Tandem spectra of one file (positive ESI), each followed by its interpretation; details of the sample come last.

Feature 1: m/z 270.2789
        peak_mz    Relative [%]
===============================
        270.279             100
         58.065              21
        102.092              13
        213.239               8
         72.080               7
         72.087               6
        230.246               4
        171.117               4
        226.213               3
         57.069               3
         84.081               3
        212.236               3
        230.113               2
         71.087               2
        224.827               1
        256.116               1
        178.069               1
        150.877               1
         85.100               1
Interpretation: Tentative composition C17H36NO+. This scan alone may not settle the call. Elutes at 201 s.

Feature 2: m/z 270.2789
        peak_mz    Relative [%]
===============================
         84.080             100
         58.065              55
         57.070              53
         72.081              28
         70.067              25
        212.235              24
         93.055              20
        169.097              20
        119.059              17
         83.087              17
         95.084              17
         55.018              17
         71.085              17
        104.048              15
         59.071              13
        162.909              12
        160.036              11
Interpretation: C17H36NO+; most likely C17H35NO as [M+H]+. No structure assigned. Elutes at 201 s.

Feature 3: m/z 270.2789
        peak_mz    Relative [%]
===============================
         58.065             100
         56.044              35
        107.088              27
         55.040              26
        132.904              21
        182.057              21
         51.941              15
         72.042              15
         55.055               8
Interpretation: The ion is C17H36NO+. This scan alone may not settle the call. Much of the strong signal is not assigned to this ion. Elutes at 202 s.

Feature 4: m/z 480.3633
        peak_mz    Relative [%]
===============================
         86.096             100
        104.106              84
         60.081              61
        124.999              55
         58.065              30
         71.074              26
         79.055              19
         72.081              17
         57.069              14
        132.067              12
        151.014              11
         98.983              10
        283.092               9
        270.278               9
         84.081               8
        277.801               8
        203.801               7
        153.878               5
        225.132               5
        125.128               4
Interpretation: Small ions: 104.106 C5H14NO+, 86.096 C5H12N+, 60.081 C3H10N+. Possible markers: 104.106 (choline), 86.096 (leucine or isoleucine immonium). Elutes at 202 s.

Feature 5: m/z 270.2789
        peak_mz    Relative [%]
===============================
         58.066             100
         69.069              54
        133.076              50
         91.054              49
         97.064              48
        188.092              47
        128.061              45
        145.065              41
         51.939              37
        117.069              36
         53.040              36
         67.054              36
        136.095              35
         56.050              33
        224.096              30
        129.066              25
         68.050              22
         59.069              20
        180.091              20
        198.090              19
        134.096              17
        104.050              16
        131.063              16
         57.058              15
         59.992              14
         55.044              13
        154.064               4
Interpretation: Tentative composition C17H36NO+. Elutes at 203 s.

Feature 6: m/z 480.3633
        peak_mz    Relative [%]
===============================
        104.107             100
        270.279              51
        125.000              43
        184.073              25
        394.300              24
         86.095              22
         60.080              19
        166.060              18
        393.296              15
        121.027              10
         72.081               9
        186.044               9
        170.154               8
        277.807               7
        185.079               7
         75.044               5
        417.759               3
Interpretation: Small ions: 104.107 C5H14NO+, 72.081 C4H10N+, 60.080 C3H10N+. Possible markers: 104.107 (choline). Elutes at 203 s.

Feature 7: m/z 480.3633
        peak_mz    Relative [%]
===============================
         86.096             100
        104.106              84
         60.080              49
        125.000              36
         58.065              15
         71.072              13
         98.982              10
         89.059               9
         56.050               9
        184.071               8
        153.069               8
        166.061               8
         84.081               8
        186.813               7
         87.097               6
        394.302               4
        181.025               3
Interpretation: Small ions: 104.106 C5H14NO+, 86.096 C5H12N+, 60.080 C3H10N+. Possible markers: 104.106 (choline). Elutes at 203 s.

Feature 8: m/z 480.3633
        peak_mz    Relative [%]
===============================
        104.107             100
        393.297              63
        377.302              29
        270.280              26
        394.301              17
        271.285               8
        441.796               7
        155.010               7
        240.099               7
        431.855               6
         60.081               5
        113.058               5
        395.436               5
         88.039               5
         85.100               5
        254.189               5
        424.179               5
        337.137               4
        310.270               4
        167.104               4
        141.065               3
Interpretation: Small ions: 104.107 C5H14NO+, 88.039 C3H6NO2+, 60.081 C3H10N+. Possible markers: 104.107 (choline). Elutes at 204 s.

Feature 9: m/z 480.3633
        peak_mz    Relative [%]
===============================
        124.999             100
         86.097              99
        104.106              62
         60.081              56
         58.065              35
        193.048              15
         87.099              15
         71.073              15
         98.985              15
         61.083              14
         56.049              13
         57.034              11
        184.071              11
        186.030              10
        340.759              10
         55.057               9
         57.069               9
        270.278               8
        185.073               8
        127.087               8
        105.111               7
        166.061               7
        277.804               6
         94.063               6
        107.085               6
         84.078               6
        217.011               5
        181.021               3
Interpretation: Small ions: 104.106 C5H14NO+, 86.097 C5H12N+, 60.081 C3H10N+. Possible markers: 104.106 (choline). Elutes at 204 s.

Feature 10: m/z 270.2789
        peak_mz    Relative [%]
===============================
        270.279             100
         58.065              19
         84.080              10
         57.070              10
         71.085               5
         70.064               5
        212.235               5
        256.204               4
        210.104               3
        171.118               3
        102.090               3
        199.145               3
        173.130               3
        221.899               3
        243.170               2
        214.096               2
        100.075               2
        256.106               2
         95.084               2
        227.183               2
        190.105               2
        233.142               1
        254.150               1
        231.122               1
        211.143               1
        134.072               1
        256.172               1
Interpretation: C17H36NO+; most likely C17H35NO as [M+H]+. No structure assigned. Elutes at 205 s.

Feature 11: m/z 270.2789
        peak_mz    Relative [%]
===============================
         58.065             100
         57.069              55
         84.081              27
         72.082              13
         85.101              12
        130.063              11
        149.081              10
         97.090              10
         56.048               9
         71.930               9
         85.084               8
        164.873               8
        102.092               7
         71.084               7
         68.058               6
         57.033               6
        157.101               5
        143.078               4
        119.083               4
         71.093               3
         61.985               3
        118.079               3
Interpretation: C17H36NO+; most likely C17H35NO as [M+H]+. No structure assigned. This scan alone may not settle the call. Elutes at 205 s.

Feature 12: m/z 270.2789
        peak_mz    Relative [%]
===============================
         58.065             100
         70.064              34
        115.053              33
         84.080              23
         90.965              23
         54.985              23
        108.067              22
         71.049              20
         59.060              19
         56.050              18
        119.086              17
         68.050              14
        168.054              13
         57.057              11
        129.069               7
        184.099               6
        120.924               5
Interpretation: Tentative composition C17H36NO+. Elutes at 205 s.

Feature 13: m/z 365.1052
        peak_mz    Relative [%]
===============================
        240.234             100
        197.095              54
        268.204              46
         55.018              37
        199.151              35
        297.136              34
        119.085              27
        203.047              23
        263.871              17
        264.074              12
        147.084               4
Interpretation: Tentative composition C12H22NaO11+. This scan alone may not settle the call. Much of the strong signal is not assigned to this ion. Elutes at 205 s.

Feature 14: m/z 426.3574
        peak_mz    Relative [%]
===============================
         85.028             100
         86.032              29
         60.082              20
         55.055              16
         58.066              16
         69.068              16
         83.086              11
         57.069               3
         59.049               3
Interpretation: The ion is C25H48NO4+. This scan alone may not settle the call. Elutes at 206 s.

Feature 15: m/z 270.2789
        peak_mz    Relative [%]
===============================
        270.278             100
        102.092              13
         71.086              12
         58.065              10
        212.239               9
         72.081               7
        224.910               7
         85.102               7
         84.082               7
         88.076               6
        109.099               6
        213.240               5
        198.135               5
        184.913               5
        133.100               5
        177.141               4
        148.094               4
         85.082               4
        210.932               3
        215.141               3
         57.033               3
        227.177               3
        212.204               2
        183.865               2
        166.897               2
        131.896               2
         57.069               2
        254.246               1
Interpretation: C17H36NO+; most likely C17H35NO as [M+H]+. No structure assigned. Elutes at 206 s.

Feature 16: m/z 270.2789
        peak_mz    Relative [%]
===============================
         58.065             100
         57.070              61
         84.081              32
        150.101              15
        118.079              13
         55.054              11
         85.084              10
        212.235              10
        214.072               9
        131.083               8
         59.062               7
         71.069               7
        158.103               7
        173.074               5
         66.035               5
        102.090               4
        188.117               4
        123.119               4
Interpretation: C17H36NO+; most likely C17H35NO as [M+H]+. No structure assigned. This scan alone may not settle the call. Elutes at 206 s.

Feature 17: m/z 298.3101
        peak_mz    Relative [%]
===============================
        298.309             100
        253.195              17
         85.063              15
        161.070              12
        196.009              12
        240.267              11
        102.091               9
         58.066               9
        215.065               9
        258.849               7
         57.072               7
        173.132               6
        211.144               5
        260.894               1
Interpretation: C19H40NO+; most likely C19H39NO as [M+H]+. No structure assigned. Elutes at 207 s.

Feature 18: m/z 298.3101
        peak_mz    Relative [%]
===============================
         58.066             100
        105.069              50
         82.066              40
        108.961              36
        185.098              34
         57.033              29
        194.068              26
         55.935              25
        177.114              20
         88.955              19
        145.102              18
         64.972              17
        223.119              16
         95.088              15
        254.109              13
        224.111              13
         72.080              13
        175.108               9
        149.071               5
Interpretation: C19H40NO+; most likely C19H39NO as [M+H]+. No structure assigned. Elutes at 207 s.

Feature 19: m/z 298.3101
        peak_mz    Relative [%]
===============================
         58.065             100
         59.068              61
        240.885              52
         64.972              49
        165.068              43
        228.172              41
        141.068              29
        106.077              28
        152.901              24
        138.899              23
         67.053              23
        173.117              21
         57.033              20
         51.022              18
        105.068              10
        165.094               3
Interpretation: C19H40NO+; most likely C19H39NO as [M+H]+. No structure assigned. Much of the strong signal is not assigned to this ion. Elutes at 207 s.

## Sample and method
Source: Tunicata
Acquired on: 6545 Q-TOF LC/MS
Preparation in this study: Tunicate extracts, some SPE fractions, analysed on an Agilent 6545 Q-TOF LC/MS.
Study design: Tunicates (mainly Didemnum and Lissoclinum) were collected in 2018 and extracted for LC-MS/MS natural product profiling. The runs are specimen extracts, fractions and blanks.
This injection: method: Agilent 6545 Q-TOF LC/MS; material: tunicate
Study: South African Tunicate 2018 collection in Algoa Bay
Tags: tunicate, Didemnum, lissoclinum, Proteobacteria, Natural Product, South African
